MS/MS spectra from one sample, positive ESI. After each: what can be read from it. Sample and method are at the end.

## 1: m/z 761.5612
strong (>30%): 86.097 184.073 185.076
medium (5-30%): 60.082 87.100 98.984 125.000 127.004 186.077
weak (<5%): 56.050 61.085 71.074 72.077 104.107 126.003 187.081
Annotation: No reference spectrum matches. No formula scored well. By mass alone: 127.004 C5H3O4+, 86.097 C5H12N+, 60.082 C3H10N+. The spectrum may be mixed. tR 7.1 min. Collision energy 40.

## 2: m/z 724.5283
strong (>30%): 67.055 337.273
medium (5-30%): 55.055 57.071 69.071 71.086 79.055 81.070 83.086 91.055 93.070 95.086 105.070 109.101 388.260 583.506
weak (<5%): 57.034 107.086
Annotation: Likely the lipid PE O-36:5 (C41H74NO7P, [M+H]+). Confidence 0.86. tR 7.2 min. Collision energy 40.
Annotated peaks: 388.260 C20H39NO4P+ | 337.273 C21H37O3+ | 109.101 C8H13+ | 107.086 C8H11+ | 105.070 C8H9+ | 95.086 C7H11+ | 93.070 C7H9+ | 91.055 C7H7+ | 83.086 C6H11+ | 81.070 C6H9+ | 79.055 C6H7+ | 71.086 C5H11+ | 69.071 C5H9+ | 67.055 C5H7+ | 57.071 C4H9+ | 57.034 C3H5O+ | 55.055 C4H7+

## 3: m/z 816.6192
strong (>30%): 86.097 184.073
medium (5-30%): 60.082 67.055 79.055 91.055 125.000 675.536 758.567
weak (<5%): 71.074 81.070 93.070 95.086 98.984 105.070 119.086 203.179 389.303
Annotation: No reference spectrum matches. No formula scored well. By mass alone: 91.055 C7H7+, 86.097 C5H12N+, 79.055 C6H7+, 67.055 C5H7+, 60.082 C3H10N+. tR 7.0 min. Collision energy 40.

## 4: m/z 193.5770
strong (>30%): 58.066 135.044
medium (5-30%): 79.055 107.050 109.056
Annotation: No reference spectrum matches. No formula scored well. The spectrum may be mixed. tR 7.1 min. Collision energy 40.

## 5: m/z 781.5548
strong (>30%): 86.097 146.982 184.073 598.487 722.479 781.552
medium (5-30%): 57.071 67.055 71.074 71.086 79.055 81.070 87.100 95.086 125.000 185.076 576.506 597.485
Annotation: Composition C42H80NNaO8P+; not identified further. The selected precursor is its M+1 isotope peak. Confidence 0.97. tR 7.1 min. Collision energy 40.

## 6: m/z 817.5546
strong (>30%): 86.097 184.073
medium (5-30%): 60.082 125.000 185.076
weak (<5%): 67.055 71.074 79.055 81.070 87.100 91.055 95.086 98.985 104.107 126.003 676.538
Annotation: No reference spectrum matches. No formula scored well. By mass alone: 86.097 C5H12N+, 60.082 C3H10N+. The spectrum may be mixed. tR 7.2 min. Collision energy 40.

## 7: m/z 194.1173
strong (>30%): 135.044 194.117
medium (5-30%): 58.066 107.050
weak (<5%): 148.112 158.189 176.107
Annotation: Tentatively (4-carboxyphenyl)methyl-trimethylazanium, C[N+](C)(C)Cc1ccc(C(=O)O)cc1 (C11H16NO2, [M]+). Confidence 0.58. tR 7.0 min. Collision energy 40.
Candidates for C11H16NO2 [M]+, with the chance of each: (4-carboxyphenyl)methyl-trimethylazanium, C[N+](C)(C)Cc1ccc(C(=O)O)cc1: 0.58 | (3-carboxyphenyl)methyl-trimethylazanium, C[N+](C)(C)Cc1cccc(C(=O)O)c1: 0.06 | not listed: 0.36
Annotated peaks: 194.117 C11H16NO2+ precursor | 176.107 C11H14NO+ | 148.112 C10H14N+ | 135.044 C8H7O2+ | 107.050 C7H7O+ | 58.066 C3H8N+

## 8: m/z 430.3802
strong (>30%): 164.083 165.091 430.379
medium (5-30%): 121.065 136.088 137.096 166.094 205.122
weak (<5%): 57.071 67.055 81.070 88.113 93.070 109.101 119.086 149.096 177.090 191.106
Annotation: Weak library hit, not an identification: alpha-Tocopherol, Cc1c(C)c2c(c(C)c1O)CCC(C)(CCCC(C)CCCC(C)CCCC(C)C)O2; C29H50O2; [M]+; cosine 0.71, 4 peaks. No formula scored well. tR 7.2 min. Collision energy 40.

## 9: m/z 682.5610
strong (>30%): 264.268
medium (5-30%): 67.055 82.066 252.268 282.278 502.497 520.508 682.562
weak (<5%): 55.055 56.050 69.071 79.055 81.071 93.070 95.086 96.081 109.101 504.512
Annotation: Likely the lipid HexCer 34:1;O2 (C40H77NO8, [M+H-H2O]+). Confidence 0.78. tR 7.0 min. Collision energy 40.
Annotated peaks: 682.562 C40H76NO7+ precursor | 520.508 C34H66NO2+ | 502.497 C34H64NO+ | 282.278 C18H36NO+ | 264.268 C18H34N+ | 82.066 C5H8N+ | 67.055 C5H7+

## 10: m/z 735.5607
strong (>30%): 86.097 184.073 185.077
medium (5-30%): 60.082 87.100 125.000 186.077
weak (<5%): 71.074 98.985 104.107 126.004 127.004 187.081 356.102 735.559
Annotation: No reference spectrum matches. Candidate ion formulas, none certain: C39H80N2O8P+ (score 0.09, explains 90%). By mass alone: 86.097 C5H12N+, 60.082 C3H10N+. tR 7.0 min. Collision energy 40.

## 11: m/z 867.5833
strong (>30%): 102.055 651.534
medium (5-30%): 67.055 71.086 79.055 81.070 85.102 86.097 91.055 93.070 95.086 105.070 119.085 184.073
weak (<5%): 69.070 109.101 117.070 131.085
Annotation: Ion formula probably C47H84N2O10P+. This ion alone may not settle the call. Confidence 0.67. tR 7.2 min. Collision energy 40.
Annotated peaks: 184.073 C9H12O4+• | 131.085 C10H11+ | 119.085 C9H11+ | 109.101 C8H13+ | 105.070 C8H9+ | 102.055 C4H8NO2+ | 95.086 C7H11+ | 93.070 C7H9+ | 91.055 C7H7+ | 86.097 C5H12N+ | 85.102 C6H13+ | 81.070 C6H9+ | 79.055 C6H7+ | 71.086 C5H11+ | 67.055 C5H7+

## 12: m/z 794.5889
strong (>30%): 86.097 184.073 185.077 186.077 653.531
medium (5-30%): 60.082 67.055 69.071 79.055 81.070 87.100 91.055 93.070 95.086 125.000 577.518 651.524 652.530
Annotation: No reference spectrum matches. No formula scored well. By mass alone: 95.086 C7H11+, 93.070 C7H9+, 91.055 C7H7+, 86.097 C5H12N+, 81.070 C6H9+, 79.055 C6H7+, 69.071 C5H9+, 67.055 C5H7+, 60.082 C3H10N+. The spectrum may be mixed. tR 7.0 min. Collision energy 40.

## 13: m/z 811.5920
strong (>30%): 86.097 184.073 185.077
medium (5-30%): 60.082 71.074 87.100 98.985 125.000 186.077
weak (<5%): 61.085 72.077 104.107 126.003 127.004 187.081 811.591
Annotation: Ion formula probably C43H85N2NaO8P+. This ion alone may not settle the call. Confidence 0.85. tR 7.1 min. Collision energy 40.
Annotated peaks: 811.591 C43H85N2NaO8P+ precursor | 86.097 C5H12N+ | 60.082 C3H10N+

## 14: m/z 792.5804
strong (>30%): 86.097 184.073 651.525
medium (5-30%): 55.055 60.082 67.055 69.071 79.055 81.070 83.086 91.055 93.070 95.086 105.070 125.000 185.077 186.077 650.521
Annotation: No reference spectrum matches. No formula scored well. By mass alone: 105.070 C8H9+, 95.086 C7H11+, 93.070 C7H9+, 91.055 C7H7+, 86.097 C5H12N+, 83.086 C6H11+, 81.070 C6H9+, 79.055 C6H7+, 69.071 C5H9+, 67.055 C5H7+, 60.082 C3H10N+, 55.055 C4H7+. The spectrum may be mixed. tR 7.0 min. Collision energy 40.

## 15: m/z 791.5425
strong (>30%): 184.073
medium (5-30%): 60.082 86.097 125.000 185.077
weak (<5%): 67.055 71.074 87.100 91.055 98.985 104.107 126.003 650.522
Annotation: Ion formula probably C45H77NO8P+. The spectrum may be mixed. tR 7.3 min. Collision energy 40.

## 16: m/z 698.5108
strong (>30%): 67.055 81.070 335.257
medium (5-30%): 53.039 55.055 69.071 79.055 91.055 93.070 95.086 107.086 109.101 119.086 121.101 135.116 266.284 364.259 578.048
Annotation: Composition C39H73NO7P+; not identified further. Class: Glycerophospholipids. Confidence 0.99. tR 7.2 min. Collision energy 40.
Annotated peaks: 266.284 C18H36N+ | 135.116 C10H15+ | 121.101 C9H13+ | 119.086 C9H11+ | 109.101 C8H13+ | 107.086 C8H11+ | 95.086 C7H11+ | 93.070 C7H9+ | 91.055 C7H7+ | 81.070 C6H9+ | 79.055 C6H7+ | 69.071 C5H9+ | 67.055 C5H7+ | 55.055 C4H7+ | 53.039 C4H5+

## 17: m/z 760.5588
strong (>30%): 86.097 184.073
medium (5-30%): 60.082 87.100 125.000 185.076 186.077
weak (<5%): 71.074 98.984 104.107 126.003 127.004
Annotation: Ion formula probably C40H79N3O8P+. This ion alone may not settle the call. Confidence 0.64. The spectrum may be mixed. tR 7.1 min. Collision energy 40.
Annotated peaks: 125.000 C2H6O4P+ | 86.097 C5H12N+ | 60.082 C3H10N+

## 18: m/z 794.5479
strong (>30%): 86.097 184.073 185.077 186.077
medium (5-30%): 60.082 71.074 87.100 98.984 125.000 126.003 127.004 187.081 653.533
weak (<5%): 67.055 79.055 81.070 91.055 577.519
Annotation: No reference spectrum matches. No formula scored well. By mass alone: 86.097 C5H12N+, 60.082 C3H10N+. The spectrum may be mixed. tR 7.1 min. Collision energy 40.

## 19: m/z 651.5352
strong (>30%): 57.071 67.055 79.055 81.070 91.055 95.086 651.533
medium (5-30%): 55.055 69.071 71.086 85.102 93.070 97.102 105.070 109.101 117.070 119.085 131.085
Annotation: Ion formula probably C43H71O4+. tR 7.2 min. Collision energy 40.
Annotated peaks: 651.533 C43H71O4+ precursor | 131.085 C10H11+ | 119.085 C9H11+ | 117.070 C9H9+ | 109.101 C8H13+ | 105.070 C8H9+ | 97.102 C7H13+ | 95.086 C7H11+ | 93.070 C7H9+ | 91.055 C7H7+ | 85.102 C6H13+ | 81.070 C6H9+ | 79.055 C6H7+ | 71.086 C5H11+ | 69.071 C5H9+ | 67.055 C5H7+ | 57.071 C4H9+ | 55.055 C4H7+

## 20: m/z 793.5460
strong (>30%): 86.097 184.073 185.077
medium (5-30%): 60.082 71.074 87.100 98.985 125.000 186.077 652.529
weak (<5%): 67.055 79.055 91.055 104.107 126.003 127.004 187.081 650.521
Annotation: Ion formula probably C44H78N2O8P+. This ion alone may not settle the call. Confidence 0.51. The spectrum may be mixed. tR 7.1 min. Collision energy 40.
Annotated peaks: 184.073 C5H15NO4P+ | 125.000 C2H6O4P+ | 98.985 H4O4P+ | 86.097 C5H12N+ | 60.082 C3H10N+

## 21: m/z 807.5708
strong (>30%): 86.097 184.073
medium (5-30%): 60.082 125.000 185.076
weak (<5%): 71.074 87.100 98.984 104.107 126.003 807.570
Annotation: [M+H]+ of PC 38:6, C46H80NO8P. The selected precursor is its M+1 isotope peak. Confidence 0.90. tR 7.1 min. Collision energy 40.

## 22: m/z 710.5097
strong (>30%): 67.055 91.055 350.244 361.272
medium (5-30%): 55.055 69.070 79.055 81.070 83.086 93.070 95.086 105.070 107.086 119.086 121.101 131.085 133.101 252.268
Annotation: Composition C40H73NO7P+; not identified further. Class: Glycerophospholipids. Confidence 0.96. tR 7.2 min. Collision energy 40.
Annotated peaks: 350.244 C21H34O4+• | 252.268 C17H34N+ | 133.101 C10H13+ | 131.085 C10H11+ | 121.101 C9H13+ | 119.086 C9H11+ | 107.086 C8H11+ | 105.070 C8H9+ | 95.086 C7H11+ | 93.070 C7H9+ | 91.055 C7H7+ | 83.086 C6H11+ | 81.070 C6H9+ | 79.055 C6H7+ | 69.070 C5H9+ | 67.055 C5H7+ | 55.055 C4H7+

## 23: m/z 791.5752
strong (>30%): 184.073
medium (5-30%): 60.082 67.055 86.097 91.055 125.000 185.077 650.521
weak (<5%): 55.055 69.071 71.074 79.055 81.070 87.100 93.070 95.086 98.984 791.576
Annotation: Likely the lipid PC O-38:7 (C46H80NO7P, [M+H]+). The selected precursor is its M+1 isotope peak. Confidence 0.87. The spectrum may be mixed. tR 7.1 min. Collision energy 40.

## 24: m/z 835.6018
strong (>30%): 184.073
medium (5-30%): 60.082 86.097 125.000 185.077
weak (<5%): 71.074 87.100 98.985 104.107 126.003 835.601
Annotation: [M+H]+ of PC 40:6, C48H84NO8P. The selected precursor is its M+1 isotope peak. Confidence 0.92. tR 7.0 min. Collision energy 40.

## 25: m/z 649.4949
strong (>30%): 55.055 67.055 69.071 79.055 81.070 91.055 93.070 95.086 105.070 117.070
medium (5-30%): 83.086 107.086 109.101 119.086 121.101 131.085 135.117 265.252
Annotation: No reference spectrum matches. Candidate ion formulas, none certain: C46H65O2+ (score 0.25, explains 100%). By mass alone: 135.117 C10H15+, 131.085 C10H11+, 121.101 C9H13+, 119.086 C9H11+, 117.070 C9H9+, 109.101 C8H13+, 107.086 C8H11+, 105.070 C8H9+, 95.086 C7H11+, 93.070 C7H9+, 91.055 C7H7+, 83.086 C6H11+, 81.070 C6H9+, 79.055 C6H7+, 69.071 C5H9+, 67.055 C5H7+, 55.055 C4H7+. The spectrum may be mixed. tR 7.0 min. Collision energy 40.

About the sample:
Source: Mus musculus
Mass spectrometer: Thermo Q Exactive Plus Orbitrap
Time: 2 weeks post-surgery
Method: positive ion mode, reversed phase C18
Treatment: sham surgery (control)
Genotype: Fgf21 floxed control (wild type)
Material: heart
Run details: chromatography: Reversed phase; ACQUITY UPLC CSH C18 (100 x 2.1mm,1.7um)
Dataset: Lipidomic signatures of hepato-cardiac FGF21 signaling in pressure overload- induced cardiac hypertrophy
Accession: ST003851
